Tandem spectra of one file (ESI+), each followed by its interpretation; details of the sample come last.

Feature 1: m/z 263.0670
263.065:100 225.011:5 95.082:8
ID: The ion is C15H12NaO3+. This ion alone may not settle the call. Eluted at 289 s.

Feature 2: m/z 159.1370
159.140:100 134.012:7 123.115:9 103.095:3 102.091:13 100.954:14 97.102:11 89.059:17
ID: Losses from the precursor: 2 H2O to 123.115. Low-mass fragments fit 97.102 C7H13+, 89.059 C4H9O2+. Eluted at 298 s.

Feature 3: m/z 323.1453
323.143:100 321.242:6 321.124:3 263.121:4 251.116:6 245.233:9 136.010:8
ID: Best ion formula, uncertain: C15H24NaO6+. This scan alone may not settle the call. Eluted at 301 s.

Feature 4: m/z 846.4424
704.246:4 579.169:4 575.055:4 468.913:6 447.828:4 439.197:5[C22H31O9+] 438.199:5[C18H32NO11+] 437.189:100 437.129:4 433.241:4 433.210:5 432.237:22[C24H34NO6+] 426.121:8[C22H20NO8+] 417.215:9 416.794:4 416.211:19 415.210:45[C24H31O6+] 415.154:7 397.197:7 373.232:6[C23H33O4+] 299.261:7 284.928:5 281.138:20[C15H21O5+] 258.931:7 209.089:6 135.084:9 120.080:9[C8H10N+] 119.083:7
ID: Best ion formula, uncertain: C48H64NO12+. This ion alone may not settle the call. Estimated probability 0.74. Eluted at 315 s.

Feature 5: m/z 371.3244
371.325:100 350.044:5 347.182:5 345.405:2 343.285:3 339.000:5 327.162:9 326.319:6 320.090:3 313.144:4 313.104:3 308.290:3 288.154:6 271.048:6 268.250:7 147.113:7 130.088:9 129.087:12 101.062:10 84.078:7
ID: Best ion formula, uncertain: C21H43N2O3+. This scan alone may not settle the call. Eluted at 322 s.

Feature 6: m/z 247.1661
200.033:24 124.087:100[C6H10N3+ loss of C6H9N3]
ID: Best ion formula, uncertain: C12H19N6+. This scan alone may not settle the call. Estimated probability 0.83. Eluted at 328 s.

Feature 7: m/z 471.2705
460.470:4 453.267:4 435.246:15[C21H40O7P+ loss of 2 H2O] 379.218:5 301.260:4 300.263:23 299.256:100[C18H35O3+ loss of C3H9O6P] 247.049:6 239.168:3 205.026:4 173.025:3
ID: Probably LPG 15:0, C21H43O9P, as [M+H]+. Estimated probability 0.87. Eluted at 336 s.

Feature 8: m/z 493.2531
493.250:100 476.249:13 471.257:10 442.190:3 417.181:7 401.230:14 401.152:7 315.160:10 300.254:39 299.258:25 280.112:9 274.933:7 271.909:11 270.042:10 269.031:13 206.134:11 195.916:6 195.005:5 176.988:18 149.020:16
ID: Best ion formula, uncertain: C21H43NaO9P+. This scan alone may not settle the call. Eluted at 337 s.

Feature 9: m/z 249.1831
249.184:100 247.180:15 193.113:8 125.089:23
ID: Best ion formula, uncertain: C16H25O2+. This scan alone may not settle the call. Eluted at 357 s.

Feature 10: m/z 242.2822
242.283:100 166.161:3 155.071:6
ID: The ion is C16H36N+. This scan alone may not settle the call. Eluted at 361 s.

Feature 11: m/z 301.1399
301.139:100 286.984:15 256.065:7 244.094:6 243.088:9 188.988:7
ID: Best ion formula, uncertain: C16H22NaO4+. This scan alone may not settle the call. Eluted at 379 s.

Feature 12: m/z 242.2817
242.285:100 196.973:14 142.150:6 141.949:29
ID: The ion is C16H36N+. This scan alone may not settle the call. Eluted at 393 s.

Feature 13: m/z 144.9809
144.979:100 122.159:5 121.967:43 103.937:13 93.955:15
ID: Best ion formula, uncertain: C2H7ClO3P+. Eluted at 396 s.

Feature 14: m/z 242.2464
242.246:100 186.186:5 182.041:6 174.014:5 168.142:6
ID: Best ion formula, uncertain: C15H32NO+. This scan alone may not settle the call. Eluted at 399 s.

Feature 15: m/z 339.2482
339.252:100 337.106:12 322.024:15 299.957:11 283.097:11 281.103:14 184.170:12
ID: The ion is C18H36NaO4+. This ion alone may not settle the call. Eluted at 401 s.

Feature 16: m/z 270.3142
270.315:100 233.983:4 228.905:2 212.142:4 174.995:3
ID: Best ion formula, uncertain: C18H40N+. Eluted at 405 s.

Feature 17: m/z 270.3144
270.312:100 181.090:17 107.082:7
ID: Best ion formula, uncertain: C18H40N+. This scan alone may not settle the call. Eluted at 409 s.

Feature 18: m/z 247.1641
247.163:37 189.005:11 148.087:9[C8H10N3+ loss of C4H9N3] 124.085:100[C6H10N3+ loss of C6H9N3]
ID: Best ion formula, uncertain: C12H19N6+. This scan alone may not settle the call. Estimated probability 0.83. Eluted at 410 s.

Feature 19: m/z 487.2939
487.297:100[C29H44O4P+ precursor] 485.236:4 484.269:4 433.236:8 432.243:23 432.170:3 431.234:75[C25H36O4P+ loss of C4H8] 431.177:4 393.132:3 377.180:6 376.173:16 375.171:85[C21H28O4P+ loss of C8H16] 375.108:4 338.186:3 321.118:6 320.108:15 319.108:64[C17H20O4P+ loss of C12H24] 265.047:3 264.047:7 263.045:49[C13H12O4P+]
ID: Tentatively CC(C)(C)c1cc2c(c(C(C)(C)C)c1)OP(=O)(O)Oc1c(cc(C(C)(C)C)cc1C(C)(C)C)C2 (C29H43O4P, [M+H]+). Likely class: Organic phosphoric acids and derivatives. Estimated probability 0.51. Eluted at 413 s.
Possible structures for C29H43O4P [M+H]+ (probability): CC(C)(C)c1cc2c(c(C(C)(C)C)c1)OP(=O)(O)Oc1c(cc(C(C)(C)C)cc1C(C)(C)C)C2, p=0.51; CC(C)(C)c1ccc2c(C(C)(C)C)c1Cc1c(C(C)(C)C)ccc(c1C(C)(C)C)OP(=O)(O)O2, p=0.04; COP1(=O)Oc2c(cc(C(C)(C)C)cc2C(C)(C)C)-c2cc(C(C)(C)C)cc(C(C)(C)C)c2O1, p=0.04; CC(C)(C)c1cc2c(c(C(C)(C)C)c1)Cc1c(cc(C(C)(C)C)cc1C(C)(C)C)OP(=O)(O)O2, p=0.04; something else, p=0.37

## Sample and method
Sample origin: Staphylococcus aureus
Mass spectrometer: maXis
Preparation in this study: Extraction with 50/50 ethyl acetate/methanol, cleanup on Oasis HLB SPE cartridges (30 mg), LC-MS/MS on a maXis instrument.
Sample: material: bacterial isolate extract; clinical group: atopic dermatitis; extract: ethyl acetate/methanol 50/50, SPE Oasis HLB
Data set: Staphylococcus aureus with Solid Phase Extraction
